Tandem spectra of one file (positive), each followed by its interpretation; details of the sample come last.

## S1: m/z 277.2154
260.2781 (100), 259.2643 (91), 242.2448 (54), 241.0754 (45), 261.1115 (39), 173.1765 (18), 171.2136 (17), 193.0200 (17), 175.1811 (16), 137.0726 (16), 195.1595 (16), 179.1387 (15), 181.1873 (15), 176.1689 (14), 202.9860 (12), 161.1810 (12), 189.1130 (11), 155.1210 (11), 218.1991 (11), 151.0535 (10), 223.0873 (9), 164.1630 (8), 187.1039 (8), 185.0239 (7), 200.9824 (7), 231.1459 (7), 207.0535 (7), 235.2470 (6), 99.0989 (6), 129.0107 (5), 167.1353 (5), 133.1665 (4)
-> Tentative composition C18H29O2+. A better scan would help confirm this. Some main peaks are unassigned, so the spectrum may be mixed. Retention time: 11.3 min.

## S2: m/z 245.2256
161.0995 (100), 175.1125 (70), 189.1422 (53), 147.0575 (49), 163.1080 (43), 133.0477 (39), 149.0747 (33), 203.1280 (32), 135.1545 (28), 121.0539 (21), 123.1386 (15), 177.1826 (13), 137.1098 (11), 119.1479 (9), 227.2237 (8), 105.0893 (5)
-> Composition C18H29+; not identified further. A better scan would help confirm this. Some main peaks are unassigned, so the spectrum may be mixed. Retention time: 11.3 min.

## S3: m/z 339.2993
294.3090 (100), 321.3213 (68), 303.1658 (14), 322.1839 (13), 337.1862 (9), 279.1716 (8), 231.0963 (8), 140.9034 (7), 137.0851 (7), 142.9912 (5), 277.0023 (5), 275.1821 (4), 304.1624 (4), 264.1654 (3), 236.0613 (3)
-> Tentative composition C20H39N2O2+. A better scan would help confirm this. Some main peaks are unassigned, so the spectrum may be mixed. Retention time: 11.4 min.

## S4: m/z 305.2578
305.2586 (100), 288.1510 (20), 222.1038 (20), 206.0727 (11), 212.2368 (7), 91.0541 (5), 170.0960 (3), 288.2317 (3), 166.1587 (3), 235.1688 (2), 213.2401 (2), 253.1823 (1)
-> Composition C19H33N2O+; not identified further. A better scan would help confirm this. Retention time: 11.4 min.

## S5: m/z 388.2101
163.0749 (100, C10H11O2+), 105.0333 (26, C7H5O+), 332.1353 (7), 134.8903 (6), 214.2236 (5), 375.8625 (4), 163.0084 (4), 98.0900 (4)
-> Tentative composition C22H30NO5+. (p = 0.74). Retention time: 11.4 min.

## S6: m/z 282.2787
282.2791 (100, precursor), 247.2427 (24, C18H31+ (loss of H2O + NH3)), 265.2534 (22, C18H33O+ (loss of NH3)), 114.0911 (7, C6H12NO+ (loss of C12H24)), 135.1165 (7, C10H15+ (loss of C8H21NO)), 149.1321 (6, C11H17+ (loss of C7H19NO)), 128.1067 (6, C7H14NO+ (loss of C11H22)), 97.1010 (6, C7H13+ (loss of C11H23NO)), 111.1167 (6, C8H15+ (loss of C10H21NO)), 95.0854 (5, C7H11+ (loss of C11H25NO)), 109.1010 (5, C8H13+ (loss of C10H23NO)), 142.1222 (4, C8H16NO+ (loss of C10H20)), 163.1477 (4), 121.1009 (4, C9H13+ (loss of C9H23NO)), 123.1166 (4, C9H15+ (loss of C9H21NO)), 156.1381 (3, C9H18NO+ (loss of C9H18)), 170.1536 (3, C10H20NO+ (loss of C8H16)), 100.0755 (3, C5H10NO+ (loss of C13H26)), 177.1635 (3), 184.1691 (3, C11H22NO+ (loss of C7H14)), 125.0959 (3, C8H13O+ (loss of C10H23N)), 111.0803 (3, C7H11O+ (loss of C11H25N)), 212.2007 (3, C13H26NO+ (loss of C5H10)), 191.1794 (2), 139.1113 (2, C9H15O+ (loss of C9H21N)), 226.2164 (2, C14H28NO+ (loss of C4H8)), 198.1848 (2, C12H24NO+ (loss of C6H12)), 137.1321 (2, C10H17+ (loss of C8H19NO)), 153.1271 (2, C10H17O+ (loss of C8H19N)), 151.1480 (2, C11H19+ (loss of C7H17NO)), 97.0647 (2, C6H9O+ (loss of C12H27N)), 125.1322 (2, C9H17+ (loss of C9H19NO)), 165.1632 (2, C12H21+ (loss of C6H15NO)), 107.0855 (2, C8H11+ (loss of C10H25NO)), 181.1585 (1, C12H21O+ (loss of C6H15N)), 167.1426 (1, C11H19O+ (loss of C7H17N))
-> A weak lead: FA 18:1 amide, C18H35NO, [M+H]+. (p = 0.58). Retention time: 11.4 min.

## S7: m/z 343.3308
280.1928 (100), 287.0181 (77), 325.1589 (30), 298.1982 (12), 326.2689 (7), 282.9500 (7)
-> Tentative composition C20H43N2O2+. A better scan would help confirm this. Some main peaks are unassigned, so the spectrum may be mixed. Retention time: 11.5 min.

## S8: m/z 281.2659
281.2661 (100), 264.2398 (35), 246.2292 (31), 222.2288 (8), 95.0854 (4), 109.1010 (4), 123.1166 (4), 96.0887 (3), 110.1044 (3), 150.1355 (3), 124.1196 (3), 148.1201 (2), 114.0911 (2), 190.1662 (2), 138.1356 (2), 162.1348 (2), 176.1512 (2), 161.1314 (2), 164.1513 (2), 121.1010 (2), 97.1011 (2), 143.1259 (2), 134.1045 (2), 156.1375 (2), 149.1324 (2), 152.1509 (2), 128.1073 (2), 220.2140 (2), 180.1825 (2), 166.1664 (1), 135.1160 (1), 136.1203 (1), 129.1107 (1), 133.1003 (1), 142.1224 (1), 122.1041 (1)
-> Composition C18H34NO+; not identified further. What was isolated is the M+1 isotope of that ion. Retention time: 11.5 min.

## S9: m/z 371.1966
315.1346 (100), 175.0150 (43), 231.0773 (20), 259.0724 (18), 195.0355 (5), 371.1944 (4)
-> Precursor loses C4H8 to 315.1346. Tentative formulas, best first: C19H32O5P+ 0.39. Retention time: 11.5 min.

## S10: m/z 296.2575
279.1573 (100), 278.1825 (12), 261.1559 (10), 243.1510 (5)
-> Tentative composition C18H34NO2+. This ion alone may not settle the call. Some main peaks are unassigned, so the spectrum may be mixed. Retention time: 11.6 min.

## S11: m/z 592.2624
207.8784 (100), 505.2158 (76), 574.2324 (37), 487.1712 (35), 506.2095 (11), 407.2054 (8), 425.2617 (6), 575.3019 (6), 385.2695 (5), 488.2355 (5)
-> Composition C28H44NNaO9P+; not identified further. A better scan would help confirm this. Retention time: 11.7 min.

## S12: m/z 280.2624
280.2629 (100, precursor), 263.2365 (86, C18H31O+ (loss of NH3)), 245.2258 (67, C18H29+ (loss of H2O + NH3)), 95.0854 (24, C7H11+ (loss of C11H23NO)), 109.1010 (23, C8H13+ (loss of C10H21NO)), 123.1166 (14, C9H15+ (loss of C9H19NO)), 121.1010 (11, C9H13+ (loss of C9H21NO)), 149.1323 (11, C11H17+ (loss of C7H17NO)), 133.1010 (11, C10H13+ (loss of C8H21NO)), 114.0912 (11, C6H12NO+ (loss of C12H22)), 135.1166 (10, C10H15+ (loss of C8H19NO)), 161.1322 (10), 97.1011 (10, C7H13+ (loss of C11H21NO)), 165.1634 (10, C12H21+ (loss of C6H13NO)), 147.1166 (10, C11H15+ (loss of C7H19NO)), 179.1791 (10, C13H23+ (loss of C5H11NO)), 163.1478 (9, C12H19+ (loss of C6H15NO)), 128.1067 (9, C7H14NO+ (loss of C11H20)), 175.1477 (9), 151.1478 (9, C11H19+ (loss of C7H15NO)), 137.1322 (8, C10H17+ (loss of C8H17NO)), 142.1224 (7, C8H16NO+ (loss of C10H18)), 119.0853 (7, C9H11+ (loss of C9H23NO)), 189.1633 (7), 156.1380 (6, C9H18NO+ (loss of C9H16)), 100.0756 (6, C5H10NO+ (loss of C13H24)), 221.2259 (6, C16H29+ (loss of C2H5NO)), 107.0854 (5, C8H11+ (loss of C10H23NO)), 184.1692 (5, C11H22NO+ (loss of C7H12)), 170.1538 (5, C10H20NO+ (loss of C8H14)), 111.1168 (4, C8H15+ (loss of C10H19NO)), 198.1850 (4, C12H24NO+ (loss of C6H10)), 139.1114 (4, C9H15O+ (loss of C9H19N)), 219.2103 (4, C16H27+ (loss of C2H7NO)), 137.0959 (4, C9H13O+ (loss of C9H21N)), 151.1116 (4, C10H15O+ (loss of C8H19N))
-> Probably FA 18:2 amide, C18H33NO, as [M+H]+. (p = 0.72). Retention time: 11.7 min.

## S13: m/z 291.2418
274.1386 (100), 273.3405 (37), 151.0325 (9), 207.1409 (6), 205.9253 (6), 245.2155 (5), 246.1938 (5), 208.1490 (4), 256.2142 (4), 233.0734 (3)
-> Tentative composition C18H31N2O+. A better scan would help confirm this. Some main peaks are unassigned, so the spectrum may be mixed. Retention time: 11.8 min.

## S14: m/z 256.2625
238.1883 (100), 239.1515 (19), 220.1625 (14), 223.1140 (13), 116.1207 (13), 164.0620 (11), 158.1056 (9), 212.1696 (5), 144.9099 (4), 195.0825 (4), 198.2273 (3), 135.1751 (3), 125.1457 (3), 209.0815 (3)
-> Tentative composition C16H34NO+. A better scan would help confirm this. Some main peaks are unassigned, so the spectrum may be mixed. Retention time: 12.0 min.

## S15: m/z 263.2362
263.2366 (100, precursor), 245.2259 (20, C18H29+ (loss of H2O)), 109.1011 (11, C8H13+ (loss of C10H18O)), 95.0855 (10, C7H11+ (loss of C11H20O)), 123.1166 (8, C9H15+ (loss of C9H16O)), 121.1011 (4, C9H13+ (loss of C9H18O)), 135.1167 (4, C10H15+ (loss of C8H16O)), 149.1322 (4, C11H17+ (loss of C7H14O)), 137.1323 (4, C10H17+ (loss of C8H14O)), 163.1478 (3, C12H19+ (loss of C6H12O)), 147.1167 (3, C11H15+ (loss of C7H16O)), 133.1010 (3, C10H13+ (loss of C8H18O)), 175.1479 (3, C13H19+ (loss of C5H12O)), 161.1323 (3, C12H17+ (loss of C6H14O)), 151.1479 (3, C11H19+ (loss of C7H12O)), 165.1635 (3, C12H21+ (loss of C6H10O)), 189.1633 (2, C14H21+ (loss of C4H10O)), 107.0854 (2, C8H11+ (loss of C10H20O)), 119.0854 (2, C9H11+ (loss of C9H20O)), 93.0699 (2, C7H9+ (loss of C11H22O)), 179.1793 (1, C13H23+ (loss of C5H8O)), 97.1011 (1, C7H13+ (loss of C11H18O)), 113.0958 (1, C7H13O+ (loss of C11H18)), 105.0698 (1, C8H9+ (loss of C10H22O)), 111.0803 (1, C7H11O+ (loss of C11H20)), 177.1636 (1, C13H21+ (loss of C5H10O)), 127.1115 (1, C8H15O+ (loss of C10H16)), 99.0803 (1, C6H11O+ (loss of C12H20)), 137.0959 (1, C9H13O+ (loss of C9H18)), 151.1117 (1), 207.1746 (1), 97.0648 (1), 123.0804 (1), 205.1947 (1), 181.1585 (1), 203.1797 (1)
-> Probably FA 18:2, C18H32O2, as [M+H-H2O]+. (p = 0.72). Retention time: 12.0 min.

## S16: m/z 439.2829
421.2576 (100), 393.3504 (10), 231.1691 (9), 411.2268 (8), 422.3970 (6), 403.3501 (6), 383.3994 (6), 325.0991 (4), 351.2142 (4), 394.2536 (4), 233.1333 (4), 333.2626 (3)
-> Tentative composition C28H39O4+. A better scan would help confirm this. Some main peaks are unassigned, so the spectrum may be mixed. Retention time: 12.0 min.

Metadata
Sample origin: Mus musculus
Mass spectrometer: LTQ Orbitrap Velos
Preparation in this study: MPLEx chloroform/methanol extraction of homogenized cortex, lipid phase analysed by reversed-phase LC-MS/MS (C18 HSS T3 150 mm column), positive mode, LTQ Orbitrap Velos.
Treatment: mock (PBS)
Material: brain cortex
Method: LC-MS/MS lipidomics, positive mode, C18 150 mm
Time: 1 days
Extract: MPLEx chloroform/methanol, lipid phase
Strain: C57BL/6J
Project: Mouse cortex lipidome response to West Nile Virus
Keywords: omics, lipidomics, WNV
MassIVE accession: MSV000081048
